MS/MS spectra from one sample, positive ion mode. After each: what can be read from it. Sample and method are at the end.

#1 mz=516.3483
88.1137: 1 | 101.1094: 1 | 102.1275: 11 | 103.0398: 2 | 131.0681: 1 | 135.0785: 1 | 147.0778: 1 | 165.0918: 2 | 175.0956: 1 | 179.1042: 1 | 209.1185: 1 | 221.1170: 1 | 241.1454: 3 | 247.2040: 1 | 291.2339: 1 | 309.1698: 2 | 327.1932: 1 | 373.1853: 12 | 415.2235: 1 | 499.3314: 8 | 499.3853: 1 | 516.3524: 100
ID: Fragments with one fitting formula: 165.0918 C10H13O2+, 103.0398 C4H7O3+, 102.1275 C6H16N+. tR 54 s.

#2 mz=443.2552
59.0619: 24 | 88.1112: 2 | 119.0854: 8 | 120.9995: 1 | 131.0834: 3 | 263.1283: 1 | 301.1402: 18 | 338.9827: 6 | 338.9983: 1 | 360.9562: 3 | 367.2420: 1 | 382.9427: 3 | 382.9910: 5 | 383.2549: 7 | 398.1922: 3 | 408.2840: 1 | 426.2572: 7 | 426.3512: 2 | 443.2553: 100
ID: Fragments with one fitting formula: 119.0854 C9H11+, 88.1112 C5H14N+. tR 61 s.

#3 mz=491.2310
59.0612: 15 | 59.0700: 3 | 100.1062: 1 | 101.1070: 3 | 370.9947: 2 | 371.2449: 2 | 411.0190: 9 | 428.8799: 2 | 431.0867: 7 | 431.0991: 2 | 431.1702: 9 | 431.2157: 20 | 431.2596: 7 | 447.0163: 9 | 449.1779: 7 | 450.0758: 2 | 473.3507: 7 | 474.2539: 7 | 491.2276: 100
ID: Fragments with one fitting formula: 101.1070 C5H13N2+, 59.0612 C2H7N2+. tR 64 s.

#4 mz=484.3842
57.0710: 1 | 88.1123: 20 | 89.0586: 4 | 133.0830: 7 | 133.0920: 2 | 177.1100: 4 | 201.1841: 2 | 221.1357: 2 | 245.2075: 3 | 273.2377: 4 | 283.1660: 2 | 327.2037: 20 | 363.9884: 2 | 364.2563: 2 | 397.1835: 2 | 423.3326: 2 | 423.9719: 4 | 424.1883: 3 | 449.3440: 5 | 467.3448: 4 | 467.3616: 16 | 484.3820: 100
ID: Composition C24H54NO8+; not identified further. This scan alone may not settle the call. tR 64 s.

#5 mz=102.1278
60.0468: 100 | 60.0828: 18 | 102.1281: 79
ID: Ion formula probably C6H16N+. tR 65 s.

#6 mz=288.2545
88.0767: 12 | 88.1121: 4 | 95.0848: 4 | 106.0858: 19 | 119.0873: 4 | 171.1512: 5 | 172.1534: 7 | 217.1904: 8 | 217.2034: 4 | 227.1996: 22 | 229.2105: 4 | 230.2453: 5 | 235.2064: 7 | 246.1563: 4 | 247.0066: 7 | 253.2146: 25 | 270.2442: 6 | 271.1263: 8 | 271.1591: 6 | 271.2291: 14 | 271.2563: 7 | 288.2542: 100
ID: Ion formula probably C16H34NO3+. This scan alone may not settle the call. tR 60 s.

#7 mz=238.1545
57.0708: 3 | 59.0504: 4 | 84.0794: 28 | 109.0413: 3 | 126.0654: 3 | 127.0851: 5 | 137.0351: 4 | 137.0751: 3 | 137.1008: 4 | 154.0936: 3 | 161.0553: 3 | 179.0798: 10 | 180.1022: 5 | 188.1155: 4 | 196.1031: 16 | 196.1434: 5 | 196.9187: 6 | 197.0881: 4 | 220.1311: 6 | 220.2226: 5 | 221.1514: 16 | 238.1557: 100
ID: Neutral losses: C2H2O to 196.1434, C3H9N to 179.0798. Fragments with one fitting formula: 126.0654 C5H8N3O+, 57.0708 C4H9+. tR 62 s.

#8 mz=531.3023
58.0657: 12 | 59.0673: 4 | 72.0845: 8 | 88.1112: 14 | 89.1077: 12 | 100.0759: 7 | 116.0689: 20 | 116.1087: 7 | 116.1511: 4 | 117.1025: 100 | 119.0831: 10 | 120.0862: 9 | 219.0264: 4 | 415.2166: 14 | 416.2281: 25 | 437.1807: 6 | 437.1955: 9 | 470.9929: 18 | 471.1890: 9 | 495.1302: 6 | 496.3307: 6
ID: Fragments with one fitting formula: 117.1025 C5H13N2O+, 89.1077 C4H13N2+, 88.1112 C5H14N+, 58.0657 C3H8N+. tR 43 s.

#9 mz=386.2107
83.0497: 5 <C5H7O+> | 175.0156: 4 | 257.0573: 8 <C11H14O5P+ loss of C8H19N> | 313.1206: 81 <C15H22O5P+ loss of C4H11N> | 369.1835: 100 <C19H30O5P+ loss of NH3> | 386.2105: 21 <C19H33NO5P+ precursor>
ID: Ion formula probably C19H33NO5P+. Estimated probability 0.57. tR 53 s.

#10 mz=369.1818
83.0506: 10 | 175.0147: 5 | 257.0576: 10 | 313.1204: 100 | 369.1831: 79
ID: Neutral losses: C4H8 to 313.1204. Tentative formulas, best first: C19H30O5P+ (score 0.35, explains 56%). tR 52 s.

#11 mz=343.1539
59.0628: 4 | 74.0612: 3 | 77.0395: 4 <C6H5+> | 105.0345: 32 <C7H5O+> | 163.0750: 100 <C10H11O2+ loss of C10H12O3> | 176.0922: 11 | 227.0497: 4 | 240.9837: 4 | 241.9890: 13 | 246.1231: 5 | 246.1351: 6 | 256.1664: 4 | 263.1476: 26 | 282.9651: 4 | 282.9838: 8 | 283.0146: 4 | 284.1575: 4 | 301.1446: 10 <C18H21O4+ loss of C2H2O> | 301.1966: 5 | 302.0366: 5 | 302.1452: 72 | 308.2521: 4
ID: [M+H]+ of C20H22O5; best candidate, uncertain: Di(propylene glycol) dibenzoate, CC(COCC(C)OC(=O)c1ccccc1)OC(=O)c1ccccc1. Likely class: Benzene and substituted derivatives. This scan alone may not settle the call. Estimated probability 0.64. tR 61 s.
Possible structures for C20H22O5 [M+H]+ (probability): Di(propylene glycol) dibenzoate, CC(COCC(C)OC(=O)c1ccccc1)OC(=O)c1ccccc1, p=64% | 2-(2-benzoyloxypropoxy)propyl benzoate, CC(COC(=O)c1ccccc1)OCC(C)OC(=O)c1ccccc1, p=8% | 3-(3-benzoyloxypropoxy)propyl benzoate, O=C(OCCCOCCCOC(=O)c1ccccc1)c1ccccc1, p=7% | 2-(1-benzoyloxypropan-2-yloxy)propyl benzoate, CC(COC(=O)c1ccccc1)OC(C)COC(=O)c1ccccc1, p=7% | none of these, p=14%

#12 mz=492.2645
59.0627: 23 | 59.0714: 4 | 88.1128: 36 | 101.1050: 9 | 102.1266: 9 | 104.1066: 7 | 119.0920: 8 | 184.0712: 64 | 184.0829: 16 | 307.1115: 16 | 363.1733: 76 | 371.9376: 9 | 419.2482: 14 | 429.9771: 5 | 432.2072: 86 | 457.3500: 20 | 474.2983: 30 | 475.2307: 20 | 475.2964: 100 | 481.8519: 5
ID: Fragments with one fitting formula: 104.1066 C5H14NO+, 88.1128 C5H14N+. tR 62 s.

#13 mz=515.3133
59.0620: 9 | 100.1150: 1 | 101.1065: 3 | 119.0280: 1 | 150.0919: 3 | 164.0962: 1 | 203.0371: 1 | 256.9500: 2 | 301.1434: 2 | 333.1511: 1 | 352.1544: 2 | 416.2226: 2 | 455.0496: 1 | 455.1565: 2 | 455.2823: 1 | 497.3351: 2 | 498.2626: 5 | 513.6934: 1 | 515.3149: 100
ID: Fragments with one fitting formula: 150.0919 C9H12NO+, 101.1065 C5H13N2+. tR 64 s.

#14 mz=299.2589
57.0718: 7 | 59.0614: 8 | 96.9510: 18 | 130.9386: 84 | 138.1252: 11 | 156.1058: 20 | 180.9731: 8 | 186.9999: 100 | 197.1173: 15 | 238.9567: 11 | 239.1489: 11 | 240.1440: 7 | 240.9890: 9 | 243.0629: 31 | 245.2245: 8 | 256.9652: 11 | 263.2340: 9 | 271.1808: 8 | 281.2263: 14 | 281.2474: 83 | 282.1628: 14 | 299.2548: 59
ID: Neutral losses: H2O to 281.2474. Fragments with one fitting formula: 59.0614 C2H7N2+. tR 65 s.

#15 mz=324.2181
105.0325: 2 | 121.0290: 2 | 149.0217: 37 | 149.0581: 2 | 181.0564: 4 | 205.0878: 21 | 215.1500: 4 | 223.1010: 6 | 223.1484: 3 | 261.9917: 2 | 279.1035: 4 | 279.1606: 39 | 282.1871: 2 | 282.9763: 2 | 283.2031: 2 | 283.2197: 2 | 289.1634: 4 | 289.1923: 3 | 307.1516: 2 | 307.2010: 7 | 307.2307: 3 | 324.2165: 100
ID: Ion formula probably C18H30NO4+. This scan alone may not settle the call. tR 60 s.

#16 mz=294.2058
57.0727: 5 | 89.0620: 4 | 137.0586: 4 | 151.0967: 6 | 161.0945: 42 | 165.0533: 13 | 175.1059: 5 | 175.1179: 3 | 179.1055: 11 | 203.1059: 32 | 221.1167: 100 <C13H17O3+ loss of C4H11N> | 276.2286: 3 | 277.1815: 32 <C17H25O3+ loss of NH3> | 277.2362: 19 | 294.2077: 57 <C17H28NO3+ precursor>
ID: Ion formula probably C17H28NO3+. This ion alone may not settle the call. Estimated probability 0.58. tR 60 s.

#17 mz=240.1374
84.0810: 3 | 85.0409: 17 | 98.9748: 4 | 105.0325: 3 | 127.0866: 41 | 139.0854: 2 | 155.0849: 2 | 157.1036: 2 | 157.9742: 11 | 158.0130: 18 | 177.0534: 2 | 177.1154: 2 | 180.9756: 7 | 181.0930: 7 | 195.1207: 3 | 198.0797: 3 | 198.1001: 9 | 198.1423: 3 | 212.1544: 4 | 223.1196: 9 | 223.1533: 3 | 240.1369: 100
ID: Fragments with one fitting formula: 155.0849 C12H11+, 84.0810 C5H10N+. tR 60 s.

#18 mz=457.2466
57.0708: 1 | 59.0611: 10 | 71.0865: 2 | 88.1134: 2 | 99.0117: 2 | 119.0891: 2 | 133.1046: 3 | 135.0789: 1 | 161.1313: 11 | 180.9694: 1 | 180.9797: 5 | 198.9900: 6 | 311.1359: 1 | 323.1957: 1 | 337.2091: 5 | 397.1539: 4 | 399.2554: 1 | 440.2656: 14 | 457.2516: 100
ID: Fragments with one fitting formula: 71.0865 C5H11+, 59.0611 C2H7N2+, 57.0708 C4H9+. tR 61 s.

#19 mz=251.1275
59.0521: 7 | 91.0543: 5 <C7H7+ loss of C7H12O4> | 101.0575: 4 | 105.0678: 30 | 117.0716: 15 | 117.0943: 6 | 121.0281: 17 <C7H5O2+ loss of C7H14O2> | 131.0834: 6 | 133.0642: 100 <C9H9O+ loss of C5H10O3> | 139.0388: 5 <C7H7O3+ loss of C7H12O> | 149.0231: 62 <C8H5O3+ loss of C6H14O> | 153.0723: 6 | 177.0562: 9 | 205.0840: 20 | 205.1030: 9 | 209.1329: 4 | 216.1376: 6 | 233.0425: 4 | 233.1158: 6 | 233.1363: 6 | 233.1869: 10 | 251.1296: 71 <C14H19O4+ precursor>
ID: Ion formula probably C14H19O4+. The call may need more than this one scan. Estimated probability 0.77. tR 60 s.
Possible structures for C14H18O4 [M+H]+ (probability): 2-O-butyl 1-O-ethyl benzene-1,2-dicarboxylate, CCCCOC(=O)c1ccccc1C(=O)OCC, p=21% | none of these, p=79%

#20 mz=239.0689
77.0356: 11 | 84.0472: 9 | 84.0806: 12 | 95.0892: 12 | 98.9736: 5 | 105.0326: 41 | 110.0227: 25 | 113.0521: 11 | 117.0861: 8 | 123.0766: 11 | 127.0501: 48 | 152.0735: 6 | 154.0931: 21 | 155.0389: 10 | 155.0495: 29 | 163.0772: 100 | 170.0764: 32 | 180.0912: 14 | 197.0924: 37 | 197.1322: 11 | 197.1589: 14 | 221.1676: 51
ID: Fragments with one fitting formula: 84.0806 C5H10N+. tR 65 s.

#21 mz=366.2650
88.1127: 100 <C5H14N+> | 91.0541: 4 | 238.2533: 11 <C16H32N+ loss of C5H4O4> | 279.0972: 4 | 330.3156: 37
ID: Ion formula probably C21H36NO4+. Estimated probability 0.63. tR 61 s.

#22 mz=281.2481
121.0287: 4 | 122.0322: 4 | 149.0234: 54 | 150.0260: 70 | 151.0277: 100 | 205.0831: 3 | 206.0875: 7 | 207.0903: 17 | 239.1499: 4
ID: Composition C18H33O2+; not identified further. This ion alone may not settle the call. Some main peaks are unassigned, so the spectrum may be mixed. tR 63 s.

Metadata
Organism: Homo sapiens
Treatment: BSA-oleate
Genotype: PPP1R3B knockdown (shRNA)
Material: HuH-7_Lok liver cell line cells
Medium: delipidated serum DMEM
Dose: 200 µM oleate for 24 h
Strain: HuH-7_Lok
Dataset: Metabolomics Workbench ST000679 - GNPS - Functional genomics study on Non Alcoholic fatty liver disease (NAFLD) - part II
Keywords: Metabolomics Workbench, ST000679, MS analysis
Repository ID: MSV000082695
